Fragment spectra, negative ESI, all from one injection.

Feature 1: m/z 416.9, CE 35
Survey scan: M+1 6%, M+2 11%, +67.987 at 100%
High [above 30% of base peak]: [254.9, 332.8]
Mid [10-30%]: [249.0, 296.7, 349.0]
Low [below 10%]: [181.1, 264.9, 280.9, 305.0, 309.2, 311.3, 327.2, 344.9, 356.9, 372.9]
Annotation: Likely inorganic or metal-containing ion. Estimated probability 0.65. tR 10.9 min.

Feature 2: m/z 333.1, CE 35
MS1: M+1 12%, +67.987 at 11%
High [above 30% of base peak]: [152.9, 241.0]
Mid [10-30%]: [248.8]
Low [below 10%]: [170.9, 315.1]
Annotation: Likely inorganic or metal-containing ion. Estimated probability 0.65. tR 10.9 min.

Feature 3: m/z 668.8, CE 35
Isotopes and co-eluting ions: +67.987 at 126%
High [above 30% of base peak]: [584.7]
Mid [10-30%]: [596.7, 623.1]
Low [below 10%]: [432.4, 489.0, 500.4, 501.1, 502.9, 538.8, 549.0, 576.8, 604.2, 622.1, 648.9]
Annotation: Likely inorganic or metal-containing ion. Estimated probability 0.65. tR 10.9 min.

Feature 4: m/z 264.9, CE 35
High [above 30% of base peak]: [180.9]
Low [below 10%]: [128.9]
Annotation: Likely inorganic or metal-containing ion. Estimated probability 0.65. tR 11.0 min.

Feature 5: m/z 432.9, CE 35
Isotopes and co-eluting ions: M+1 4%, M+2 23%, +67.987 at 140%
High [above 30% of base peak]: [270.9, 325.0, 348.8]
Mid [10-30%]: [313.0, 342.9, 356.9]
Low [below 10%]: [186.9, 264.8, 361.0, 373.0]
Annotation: Likely inorganic or metal-containing ion. Estimated probability 0.65. tR 11.0 min.

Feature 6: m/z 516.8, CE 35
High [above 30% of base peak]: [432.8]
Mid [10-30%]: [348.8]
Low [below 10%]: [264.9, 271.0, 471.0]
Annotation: Likely inorganic or metal-containing ion. Estimated probability 0.65. The spectrum may be mixed. tR 11.0 min.

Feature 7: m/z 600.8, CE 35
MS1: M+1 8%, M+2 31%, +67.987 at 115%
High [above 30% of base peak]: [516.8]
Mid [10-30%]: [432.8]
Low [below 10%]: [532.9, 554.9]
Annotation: Likely inorganic or metal-containing ion. Estimated probability 0.65. tR 11.0 min.

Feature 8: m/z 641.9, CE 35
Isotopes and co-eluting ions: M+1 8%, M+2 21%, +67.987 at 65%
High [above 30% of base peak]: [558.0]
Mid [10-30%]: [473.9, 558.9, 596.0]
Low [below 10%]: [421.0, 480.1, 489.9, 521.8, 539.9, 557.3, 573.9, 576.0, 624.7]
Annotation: Likely inorganic or metal-containing ion. Estimated probability 0.65. tR 11.1 min.

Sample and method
Listed for the study as a whole: food metagenome, blank sample
MS platform: LTQ-FT (Thermo Fisher Scientific)
Sample: organism: food metagenome; food: Yogurt
Project: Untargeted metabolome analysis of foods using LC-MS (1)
